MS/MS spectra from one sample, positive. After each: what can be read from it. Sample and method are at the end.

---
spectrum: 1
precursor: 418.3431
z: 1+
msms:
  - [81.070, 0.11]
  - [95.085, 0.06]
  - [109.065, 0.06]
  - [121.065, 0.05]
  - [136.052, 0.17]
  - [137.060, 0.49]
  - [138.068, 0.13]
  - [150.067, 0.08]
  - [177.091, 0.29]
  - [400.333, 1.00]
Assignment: Mass differences fit H2O to 400.333. Tentative formulas, best first: C25H44N3O2+ 0.73. Top candidate: [M+H]+ of C25H43N3O2. If C25H44N3O2+: main product ions: 400.333 C25H42N3O+, 177.091 C11H13O2+, 137.060 C8H9O2+, 121.065 C8H9O+, 109.065 C7H9O+, 95.085 C7H11+, 81.070 C6H9+. RT 519 s.

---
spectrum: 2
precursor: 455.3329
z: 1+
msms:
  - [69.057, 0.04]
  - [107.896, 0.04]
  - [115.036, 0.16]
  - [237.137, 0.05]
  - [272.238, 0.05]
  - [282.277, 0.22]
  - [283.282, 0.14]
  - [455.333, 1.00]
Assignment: Tentative composition C24H48NaO6+. This scan alone may not settle the call. RT 516 s.

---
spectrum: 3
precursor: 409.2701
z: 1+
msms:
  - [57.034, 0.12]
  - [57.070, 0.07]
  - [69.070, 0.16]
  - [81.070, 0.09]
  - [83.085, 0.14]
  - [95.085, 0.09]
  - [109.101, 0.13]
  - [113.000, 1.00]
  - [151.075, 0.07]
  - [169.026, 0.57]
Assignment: Ion C20H42O6P+, likely [M+H]+ of C20H41O6P; structure open. RT 515 s.
Peak formulas, by exact mass: 57.034 C3H5O+; 57.070 C4H9+; 69.070 C5H9+; 81.070 C6H9+; 83.085 C6H11+; 95.085 C7H11+; 109.101 C8H13+; 113.000 CH6O4P+; 151.075 C9H11O2+; 169.026 C4H10O5P+
Candidates for C20H41O6P [M+H]+, with the chance of each: CCCCCCCCCCCCCCCC1OCC(COP(=O)(O)OC)O1 (in silico): 19%; something else: 81%

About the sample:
Species: Mus musculus
MS platform: Q Exactive
Genotype: heterozygous Baat knockout
Extract: 70% methanol
Material: feces
Data set: BAAT knockout mouse metabolome
Keywords: Mouse, bile acid, BAAT
